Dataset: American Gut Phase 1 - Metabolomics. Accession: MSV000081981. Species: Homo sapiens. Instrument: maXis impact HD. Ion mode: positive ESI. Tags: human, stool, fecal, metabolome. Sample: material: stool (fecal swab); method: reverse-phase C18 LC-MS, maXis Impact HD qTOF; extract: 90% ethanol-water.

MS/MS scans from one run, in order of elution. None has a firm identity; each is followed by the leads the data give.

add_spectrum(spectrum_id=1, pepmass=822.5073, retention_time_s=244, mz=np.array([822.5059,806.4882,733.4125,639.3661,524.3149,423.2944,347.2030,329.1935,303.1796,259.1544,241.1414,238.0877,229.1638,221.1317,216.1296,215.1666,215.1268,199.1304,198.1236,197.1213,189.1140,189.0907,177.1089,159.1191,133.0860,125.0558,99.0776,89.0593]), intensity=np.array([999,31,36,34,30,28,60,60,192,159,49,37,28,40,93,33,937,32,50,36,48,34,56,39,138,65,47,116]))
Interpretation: Peaks explained: 303.1796 C15H27O6+, 259.1544 C13H23O5+, 215.1268 C11H19O4+. Likely formula C37H72O18 ([M+NH4]+, ion C37H76NO18+).
Candidates for C37H72O18 [M+NH4]+, with the chance of each: O=C(O)CCCCCCCC(=O)OCCOCCOCCOCCOCCOCCOCCOCCOCCOCCOCCOCCOCCOCCO (in silico) (0.19); none of these (0.81)

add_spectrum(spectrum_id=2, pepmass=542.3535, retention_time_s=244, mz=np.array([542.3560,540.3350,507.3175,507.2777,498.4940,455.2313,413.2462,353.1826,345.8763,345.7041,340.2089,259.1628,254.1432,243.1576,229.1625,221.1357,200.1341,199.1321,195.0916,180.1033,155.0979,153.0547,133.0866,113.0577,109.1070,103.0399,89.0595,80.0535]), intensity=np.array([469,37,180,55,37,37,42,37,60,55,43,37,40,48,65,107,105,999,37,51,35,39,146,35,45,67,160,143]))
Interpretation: Ion formula probably C25H52NO11+. A better scan would help confirm this.

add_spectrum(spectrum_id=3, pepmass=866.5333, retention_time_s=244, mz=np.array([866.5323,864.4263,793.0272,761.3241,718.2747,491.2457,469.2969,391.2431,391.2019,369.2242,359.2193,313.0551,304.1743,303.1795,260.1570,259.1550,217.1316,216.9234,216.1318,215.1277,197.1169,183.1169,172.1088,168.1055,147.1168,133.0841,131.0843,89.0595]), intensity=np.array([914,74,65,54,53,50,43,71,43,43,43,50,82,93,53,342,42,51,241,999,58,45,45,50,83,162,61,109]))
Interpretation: Likely formula C39H76O19 ([M+NH4]+, ion C39H80NO19+). A better scan would help confirm this.
Candidates for C39H76O19 [M+NH4]+, with the chance of each: O=C(O)CCCCCCCC(=O)OCCOCCOCCOCCOCCOCCOCCOCCOCCOCCOCCOCCOCCOCCOCCO (in silico) (0.17); none of these (0.83)

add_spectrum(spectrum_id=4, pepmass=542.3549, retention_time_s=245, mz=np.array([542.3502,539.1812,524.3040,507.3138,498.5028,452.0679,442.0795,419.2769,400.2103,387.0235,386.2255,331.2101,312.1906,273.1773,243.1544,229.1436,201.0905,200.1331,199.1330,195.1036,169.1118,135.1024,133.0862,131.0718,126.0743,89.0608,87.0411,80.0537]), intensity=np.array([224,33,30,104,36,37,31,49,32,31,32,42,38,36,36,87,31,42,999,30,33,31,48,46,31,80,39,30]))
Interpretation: Ion formula probably C25H52NO11+. A better scan would help confirm this.

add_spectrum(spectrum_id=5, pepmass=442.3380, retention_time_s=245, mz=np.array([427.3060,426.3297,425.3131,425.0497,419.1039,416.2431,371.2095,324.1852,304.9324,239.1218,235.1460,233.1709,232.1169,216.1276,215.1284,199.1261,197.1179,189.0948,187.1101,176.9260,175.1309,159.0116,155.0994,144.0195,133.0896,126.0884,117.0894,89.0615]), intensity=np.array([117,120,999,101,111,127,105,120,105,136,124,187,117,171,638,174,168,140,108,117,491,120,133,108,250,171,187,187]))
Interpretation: Ion formula probably C21H48NO8+. A better scan would help confirm this. Much of the strong signal is not assigned to this ion.

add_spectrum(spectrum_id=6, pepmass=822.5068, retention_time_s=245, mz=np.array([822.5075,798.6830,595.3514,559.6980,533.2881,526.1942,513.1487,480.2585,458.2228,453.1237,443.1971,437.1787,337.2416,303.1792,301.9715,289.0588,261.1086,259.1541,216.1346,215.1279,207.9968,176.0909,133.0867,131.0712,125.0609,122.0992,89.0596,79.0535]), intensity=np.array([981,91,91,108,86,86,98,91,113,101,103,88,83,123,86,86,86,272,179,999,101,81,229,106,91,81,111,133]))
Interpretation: Likely formula C37H72O18 ([M+NH4]+, ion C37H76NO18+). A better scan would help confirm this.
Candidates for C37H72O18 [M+NH4]+, with the chance of each: O=C(O)CCCCCCCC(=O)OCCOCCOCCOCCOCCOCCOCCOCCOCCOCCOCCOCCOCCOCCO (in silico) (0.16); none of these (0.84)

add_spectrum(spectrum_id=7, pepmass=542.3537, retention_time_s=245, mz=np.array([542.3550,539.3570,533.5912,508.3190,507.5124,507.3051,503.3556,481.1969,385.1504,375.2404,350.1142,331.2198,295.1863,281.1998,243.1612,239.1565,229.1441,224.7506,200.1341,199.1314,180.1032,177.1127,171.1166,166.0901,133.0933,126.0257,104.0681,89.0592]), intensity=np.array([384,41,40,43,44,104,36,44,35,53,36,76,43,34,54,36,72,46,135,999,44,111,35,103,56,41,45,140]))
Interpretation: Ion formula probably C25H52NO11+. A better scan would help confirm this.

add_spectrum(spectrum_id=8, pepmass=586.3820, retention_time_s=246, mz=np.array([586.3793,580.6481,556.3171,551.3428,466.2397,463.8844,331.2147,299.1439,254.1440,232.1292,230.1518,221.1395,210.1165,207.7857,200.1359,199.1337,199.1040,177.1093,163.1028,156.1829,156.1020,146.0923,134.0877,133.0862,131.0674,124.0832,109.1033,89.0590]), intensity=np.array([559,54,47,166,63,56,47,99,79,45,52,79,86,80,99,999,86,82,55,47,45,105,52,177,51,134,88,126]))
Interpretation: Likely formula C27H52O12 ([M+NH4]+, ion C27H56NO12+). A better scan would help confirm this.

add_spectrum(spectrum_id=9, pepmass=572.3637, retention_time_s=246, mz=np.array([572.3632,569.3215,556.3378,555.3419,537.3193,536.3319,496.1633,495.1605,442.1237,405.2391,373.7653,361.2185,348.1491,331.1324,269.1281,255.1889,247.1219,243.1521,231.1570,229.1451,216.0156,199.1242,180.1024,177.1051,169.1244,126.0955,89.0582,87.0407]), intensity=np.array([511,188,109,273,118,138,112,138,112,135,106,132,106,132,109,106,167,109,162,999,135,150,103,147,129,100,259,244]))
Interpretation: Ion formula probably C26H54NO12+. A better scan would help confirm this.

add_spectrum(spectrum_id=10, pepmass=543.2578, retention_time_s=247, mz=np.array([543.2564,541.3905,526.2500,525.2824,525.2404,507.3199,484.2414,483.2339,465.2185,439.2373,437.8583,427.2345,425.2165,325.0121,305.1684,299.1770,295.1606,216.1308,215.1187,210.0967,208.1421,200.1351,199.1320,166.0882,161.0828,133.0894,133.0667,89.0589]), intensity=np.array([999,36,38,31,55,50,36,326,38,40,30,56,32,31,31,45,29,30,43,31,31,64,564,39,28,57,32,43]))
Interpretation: Ion formula probably C28H40NaO9+.

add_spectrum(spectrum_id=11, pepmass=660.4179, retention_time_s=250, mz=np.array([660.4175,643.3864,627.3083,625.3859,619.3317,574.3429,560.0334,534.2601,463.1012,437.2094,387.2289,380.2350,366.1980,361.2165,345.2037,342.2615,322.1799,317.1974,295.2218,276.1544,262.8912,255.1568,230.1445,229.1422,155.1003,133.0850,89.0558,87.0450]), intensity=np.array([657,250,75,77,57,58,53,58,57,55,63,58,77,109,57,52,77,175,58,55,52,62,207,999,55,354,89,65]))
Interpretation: Likely formula C30H58O14 ([M+NH4]+, ion C30H62NO14+). A better scan would help confirm this.
Candidates for C30H58O14 [M+NH4]+, with the chance of each: O=C(CCCCCCCCC(=O)OCCOCCOCCOCCOCCO)OCCOCCOCCOCCOCCO (in silico) (0.09); O=C(O)CCCCCCCCC(=O)OCCOCCOCCOCCOCCOCCOCCOCCOCCOCCO (in silico) (0.04); none of these (0.87)

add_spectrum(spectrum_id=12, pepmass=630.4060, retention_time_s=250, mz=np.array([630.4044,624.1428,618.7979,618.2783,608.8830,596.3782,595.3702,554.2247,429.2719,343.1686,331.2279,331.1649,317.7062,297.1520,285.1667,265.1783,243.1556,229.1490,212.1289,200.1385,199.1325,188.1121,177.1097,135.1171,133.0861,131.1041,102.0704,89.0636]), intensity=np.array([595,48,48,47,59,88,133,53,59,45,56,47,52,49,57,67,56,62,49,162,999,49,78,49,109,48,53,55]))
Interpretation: Likely formula C29H56O13 ([M+NH4]+, ion C29H60NO13+). A better scan would help confirm this.

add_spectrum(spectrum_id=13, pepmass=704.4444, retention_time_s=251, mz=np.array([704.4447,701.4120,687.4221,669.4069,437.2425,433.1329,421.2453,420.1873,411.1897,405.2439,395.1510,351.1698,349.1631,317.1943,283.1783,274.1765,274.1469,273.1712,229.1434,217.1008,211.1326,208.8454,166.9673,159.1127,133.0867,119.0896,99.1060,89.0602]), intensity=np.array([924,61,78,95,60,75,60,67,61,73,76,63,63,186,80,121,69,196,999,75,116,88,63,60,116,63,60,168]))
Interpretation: Likely formula C32H62O15 ([M+NH4]+, ion C32H66NO15+). A better scan would help confirm this.
Candidates for C32H62O15 [M+NH4]+, with the chance of each: O=C(O)CCCCCCCCC(=O)OCCOCCOCCOCCOCCOCCOCCOCCOCCOCCOCCO (in silico) (0.10); O=C(CCCCCCCCC(=O)OCCOCCOCCOCCOCCOCCO)OCCOCCOCCOCCOCCO (in silico) (0.03); none of these (0.87)

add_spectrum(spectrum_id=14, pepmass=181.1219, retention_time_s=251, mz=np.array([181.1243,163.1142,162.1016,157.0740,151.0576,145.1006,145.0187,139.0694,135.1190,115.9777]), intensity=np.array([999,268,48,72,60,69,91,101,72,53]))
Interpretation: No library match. No formula scored well. Precursor loses 2 H2O to 145.1006.

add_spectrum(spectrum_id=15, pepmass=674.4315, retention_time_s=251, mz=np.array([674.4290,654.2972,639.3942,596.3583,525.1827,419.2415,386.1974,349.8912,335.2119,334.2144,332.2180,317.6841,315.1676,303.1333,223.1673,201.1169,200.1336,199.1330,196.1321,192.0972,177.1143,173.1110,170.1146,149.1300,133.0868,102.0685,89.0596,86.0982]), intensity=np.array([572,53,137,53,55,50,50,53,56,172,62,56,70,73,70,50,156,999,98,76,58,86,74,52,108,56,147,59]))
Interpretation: Likely formula C31H60O14 ([M+NH4]+, ion C31H64NO14+). A better scan would help confirm this.
